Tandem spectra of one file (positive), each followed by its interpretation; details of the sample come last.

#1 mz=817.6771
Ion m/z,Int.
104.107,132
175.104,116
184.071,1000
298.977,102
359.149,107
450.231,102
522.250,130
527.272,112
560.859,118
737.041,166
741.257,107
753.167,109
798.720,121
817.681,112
Best ion formula, uncertain: C46H94N2O7P+. Much of the strong signal is not assigned to this ion. Retention time: 352 s.

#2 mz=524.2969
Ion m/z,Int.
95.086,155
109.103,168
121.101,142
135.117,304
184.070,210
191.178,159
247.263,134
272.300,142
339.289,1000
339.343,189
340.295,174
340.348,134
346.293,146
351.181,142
A weak lead: LPS 18:1, C24H46NO9P, [M+H]+. Retention time: 364 s.

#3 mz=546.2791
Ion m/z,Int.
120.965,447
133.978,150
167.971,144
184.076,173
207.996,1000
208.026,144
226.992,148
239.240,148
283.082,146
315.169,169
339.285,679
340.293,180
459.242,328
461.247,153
Best ion formula, uncertain: C24H46NNaO9P+. Retention time: 369 s.

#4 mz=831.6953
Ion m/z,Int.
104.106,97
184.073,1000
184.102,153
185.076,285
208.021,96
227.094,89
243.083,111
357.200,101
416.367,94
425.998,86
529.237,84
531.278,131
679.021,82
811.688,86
Ion C47H96N2O7P+, likely [M+NH4]+ of C47H92NO7P; structure open. (p = 0.75). Retention time: 370 s.
Peaks: 104.106 C5H14NO+; 184.073 C5H15NO4P+

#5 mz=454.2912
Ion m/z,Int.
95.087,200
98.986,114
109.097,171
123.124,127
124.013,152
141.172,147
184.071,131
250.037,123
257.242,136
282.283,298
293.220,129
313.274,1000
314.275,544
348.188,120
The ion is C21H45NO7P+. This scan alone may not settle the call. Retention time: 373 s.

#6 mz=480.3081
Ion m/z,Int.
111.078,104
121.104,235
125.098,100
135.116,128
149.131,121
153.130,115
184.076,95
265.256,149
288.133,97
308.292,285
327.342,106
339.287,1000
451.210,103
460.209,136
The ion is C23H47NO7P+. Retention time: 376 s.

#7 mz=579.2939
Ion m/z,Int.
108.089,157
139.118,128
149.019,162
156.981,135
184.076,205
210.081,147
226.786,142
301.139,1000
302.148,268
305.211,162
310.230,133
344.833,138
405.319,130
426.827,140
Best ion formula, uncertain: C32H44NaO8+. This scan alone may not settle the call. Much of the strong signal is not assigned to this ion. Retention time: 394 s.

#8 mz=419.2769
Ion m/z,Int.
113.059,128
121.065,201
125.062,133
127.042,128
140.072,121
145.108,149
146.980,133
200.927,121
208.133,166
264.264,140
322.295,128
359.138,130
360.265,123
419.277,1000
Best ion formula, uncertain: C23H40NaO5+. Another ion of the same compound would help confirm this. Retention time: 407 s.

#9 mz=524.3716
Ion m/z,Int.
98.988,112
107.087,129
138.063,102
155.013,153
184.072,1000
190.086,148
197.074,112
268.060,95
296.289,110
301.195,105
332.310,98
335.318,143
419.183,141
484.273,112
Best ion formula, uncertain: C26H55NO7P+. Likely class: Glycerophospholipids. (p = 0.87). Retention time: 413 s.
Peaks: 184.072 C5H15NO4P+; 190.086 C11H12NO2+

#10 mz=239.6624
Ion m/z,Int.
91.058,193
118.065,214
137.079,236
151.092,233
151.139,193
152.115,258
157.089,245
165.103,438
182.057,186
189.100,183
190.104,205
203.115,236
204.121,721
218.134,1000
Formula: undetermined. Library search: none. Retention time: 416 s.

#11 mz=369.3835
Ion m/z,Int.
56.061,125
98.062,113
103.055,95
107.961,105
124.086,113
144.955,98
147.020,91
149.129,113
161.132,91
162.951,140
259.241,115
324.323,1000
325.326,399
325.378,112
Best ion formula, uncertain: C23H49N2O+. Much of the strong signal is not assigned to this ion. Retention time: 422 s.

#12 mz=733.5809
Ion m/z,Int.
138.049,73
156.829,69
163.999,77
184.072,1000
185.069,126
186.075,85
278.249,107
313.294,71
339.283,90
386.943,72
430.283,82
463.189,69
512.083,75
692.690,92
Best ion formula, uncertain: C40H82N2O7P+. This scan alone may not settle the call. (p = 0.57). Retention time: 423 s.
Peaks: 184.072 C5H15NO4P+; 185.069 C4H14N2O4P+; 186.075 C8H12NO4+; 278.249 C18H32NO+

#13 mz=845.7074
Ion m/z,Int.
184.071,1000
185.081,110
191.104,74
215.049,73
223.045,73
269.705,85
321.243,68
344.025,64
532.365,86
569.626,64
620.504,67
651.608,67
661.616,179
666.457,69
Best ion formula, uncertain: C48H98N2O7P+. This scan alone may not settle the call. Retention time: 430 s.

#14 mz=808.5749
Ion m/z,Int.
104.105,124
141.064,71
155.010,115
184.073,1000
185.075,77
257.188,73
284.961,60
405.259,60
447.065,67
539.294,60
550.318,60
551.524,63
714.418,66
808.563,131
Ion C42H83NO11P+, likely [M+H]+ of C42H82NO11P; structure open. This scan alone may not settle the call. (p = 0.71). Retention time: 444 s.
Peaks: 155.010 C3H8O5P+; 184.073 C5H15NO4P+; 257.188 C18H25O+; 405.259 C31H33+; 539.294 C25H48O10P+; 808.563 C42H83NO11P+ (precursor)
Chance of each structure: CCCCCCCCCCCCCCCC(=O)OCC(COP(=O)([O-])OCC[N+](C)(C)C)OC(=O)CCCCCCCC1OOC(CCCCCCCC)O1 as [M+H]+: 27%; CCCCCCCCCCCCCCCC(=O)OCC(COP(=O)(O)OCC[N+](C)(C)C)OC(=O)CCCCCCCC1OOOC1CCCCCCCC as [M]+: 6%; other: 67%

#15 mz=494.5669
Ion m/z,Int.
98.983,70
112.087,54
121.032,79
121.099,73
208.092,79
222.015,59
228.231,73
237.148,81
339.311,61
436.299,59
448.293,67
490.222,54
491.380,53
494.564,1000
Best ion formula, uncertain: C34H72N+. This scan alone may not settle the call. Retention time: 465 s.

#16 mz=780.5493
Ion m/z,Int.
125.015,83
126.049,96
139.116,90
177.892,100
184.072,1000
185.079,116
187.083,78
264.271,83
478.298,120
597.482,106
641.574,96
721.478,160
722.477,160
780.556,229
Probably PC 36:5, C44H78NO8P, as [M+H]+. (p = 0.75). Retention time: 472 s.
Peaks: 184.072 C5H15NO4P+; 721.478 C41H70O8P+ loss of C3H9N; 722.477 C40H69NO8P+ loss of C4H10; 780.556 C44H79NO8P+ (precursor)

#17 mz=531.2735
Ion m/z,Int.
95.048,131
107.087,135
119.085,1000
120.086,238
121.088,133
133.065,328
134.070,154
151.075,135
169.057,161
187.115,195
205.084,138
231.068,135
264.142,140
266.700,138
Fragments with one fitting formula: 119.085 C9H11+. Formula: undetermined. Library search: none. Retention time: 473 s.

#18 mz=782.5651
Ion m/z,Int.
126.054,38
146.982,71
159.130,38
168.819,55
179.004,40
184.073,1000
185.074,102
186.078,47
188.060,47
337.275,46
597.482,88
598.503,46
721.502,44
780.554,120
Probably PC 36:4, C44H80NO8P, as [M+H]+. (p = 0.71). Retention time: 475 s.
Peaks: 184.073 C5H15NO4P+; 337.275 C21H37O3+; 597.482 C32H70O7P+ loss of C12H11NO

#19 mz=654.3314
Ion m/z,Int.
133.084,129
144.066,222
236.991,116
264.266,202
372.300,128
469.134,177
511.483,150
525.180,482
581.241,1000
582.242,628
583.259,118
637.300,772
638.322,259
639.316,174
Best ion formula, uncertain: C33H54NO8P2+. This spectrum alone may not be enough to confirm it. (p = 0.64). Retention time: 476 s.
Peaks: 236.991 C3H11O8P2+; 525.180 C25H35O8P2+ loss of C8H19N; 581.241 C29H43O8P2+ loss of C4H11N; 583.259 C29H45O8P2+ loss of C4H9N; 637.300 C33H51O8P2+ loss of NH3

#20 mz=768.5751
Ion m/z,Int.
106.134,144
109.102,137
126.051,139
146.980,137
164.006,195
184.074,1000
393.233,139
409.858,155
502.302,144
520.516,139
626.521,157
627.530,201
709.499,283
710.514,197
Best ion formula, uncertain: C40H83NO10P+. Retention time: 482 s.

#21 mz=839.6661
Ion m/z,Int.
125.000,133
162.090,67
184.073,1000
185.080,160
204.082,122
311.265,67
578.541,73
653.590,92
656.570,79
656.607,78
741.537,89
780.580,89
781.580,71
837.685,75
Probably PC O-40:5, C48H88NO7P, as [M+NH4]+. (p = 0.75). Retention time: 493 s.
Peaks: 125.000 C2H6O4P+; 162.090 C10H12NO+; 184.073 C5H15NO4P+; 185.080 C9H13O4+; 204.082 C15H10N+; 656.607 C40H83NO3P+ loss of C8H9NO4; 781.580 C44H82N2O7P+ loss of C4H10

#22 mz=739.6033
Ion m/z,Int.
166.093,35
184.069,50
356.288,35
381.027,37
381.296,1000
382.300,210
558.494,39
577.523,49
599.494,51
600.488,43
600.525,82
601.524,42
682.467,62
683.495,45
The ion is C42H84NaO8+. This scan alone may not settle the call. (p = 0.94). Retention time: 504 s.
Peaks: 381.296 C21H42NaO4+

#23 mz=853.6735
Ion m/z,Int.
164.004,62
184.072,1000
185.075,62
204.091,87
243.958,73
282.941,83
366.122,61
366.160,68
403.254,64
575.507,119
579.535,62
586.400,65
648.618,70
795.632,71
Best ion formula, uncertain: C49H94N2O7P+. Retention time: 507 s.
Peaks: 184.072 C5H15NO4P+; 795.632 C46H88N2O6P+ loss of C3H6O

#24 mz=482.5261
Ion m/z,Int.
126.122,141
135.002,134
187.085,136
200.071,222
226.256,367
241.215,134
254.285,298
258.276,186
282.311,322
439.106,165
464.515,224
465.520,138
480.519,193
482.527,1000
Best ion formula, uncertain: C32H68NO+. This scan alone may not settle the call. Much of the strong signal is not assigned to this ion. Retention time: 510 s.

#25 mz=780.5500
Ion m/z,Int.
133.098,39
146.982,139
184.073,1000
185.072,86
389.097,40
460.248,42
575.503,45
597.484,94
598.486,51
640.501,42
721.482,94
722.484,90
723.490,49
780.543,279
Best ion formula, uncertain: C42H80NNaO8P+. (p = 0.62). Retention time: 522 s.
Peaks: 146.982 C2H5NaO4P+; 460.248 C22H39NO7P+; 721.482 C39H71NaO8P+ loss of C3H9N; 723.490 C39H73NaO8P+ loss of C3H7N; 780.543 C42H80NNaO8P+ (precursor)

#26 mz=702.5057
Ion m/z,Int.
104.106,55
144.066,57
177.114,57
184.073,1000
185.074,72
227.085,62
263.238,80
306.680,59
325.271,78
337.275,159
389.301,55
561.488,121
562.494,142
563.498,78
Best ion formula, uncertain: C38H73NO8P+. Likely class: Glycerophospholipids. (p = 0.75). Retention time: 535 s.
Peaks: 104.106 C5H14NO+; 144.066 C6H10NO3+; 184.073 C5H15NO4P+; 227.085 C18H11+; 337.275 C21H37O3+; 561.488 C36H65O4+ loss of C2H8NO4P; 562.494 C32H69NO4P+ loss of C6H4O4

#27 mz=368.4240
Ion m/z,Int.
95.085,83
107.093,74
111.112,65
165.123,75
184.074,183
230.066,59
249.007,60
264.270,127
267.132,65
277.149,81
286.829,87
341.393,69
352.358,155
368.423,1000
Fragments with one fitting formula: 165.123 C6H17N2O3+, 95.085 C7H11+. Formula: undetermined. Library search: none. Retention time: 536 s.

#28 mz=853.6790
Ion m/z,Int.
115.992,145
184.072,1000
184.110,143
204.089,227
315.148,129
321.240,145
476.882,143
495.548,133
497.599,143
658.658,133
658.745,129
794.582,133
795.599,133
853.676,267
Best ion formula, uncertain: C49H94N2O7P+. Retention time: 537 s.
Peaks: 184.072 C5H15NO4P+; 184.110 C6H19NO3P+; 204.089 C11H12N2O2+•; 321.240 C20H33O3+; 495.548 C34H71O+; 795.599 C45H84N2O7P+ loss of C4H10; 853.676 C49H94N2O7P+ (precursor)

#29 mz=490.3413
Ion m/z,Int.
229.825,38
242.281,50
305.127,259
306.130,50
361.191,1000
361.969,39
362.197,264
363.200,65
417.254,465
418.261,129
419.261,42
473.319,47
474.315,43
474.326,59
Best ion formula, uncertain: C31H44N3O2+. This scan alone may not settle the call. (p = 0.77). Retention time: 538 s.
Peaks: 305.127 C19H17N2O2+ loss of C12H27N; 361.191 C23H25N2O2+ loss of C8H19N; 417.254 C27H33N2O2+ loss of C4H11N; 418.261 C27H34N2O2+•; 473.319 C31H41N2O2+ loss of NH3

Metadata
Organism listed for the study: Pseudomonas aeruginosa group
Mass spectrometer: maXis
Sample: material: sputum culture in artificial CF medium; setting: pH 8; health: cystic fibrosis
Data set: WinCF pH Experiments
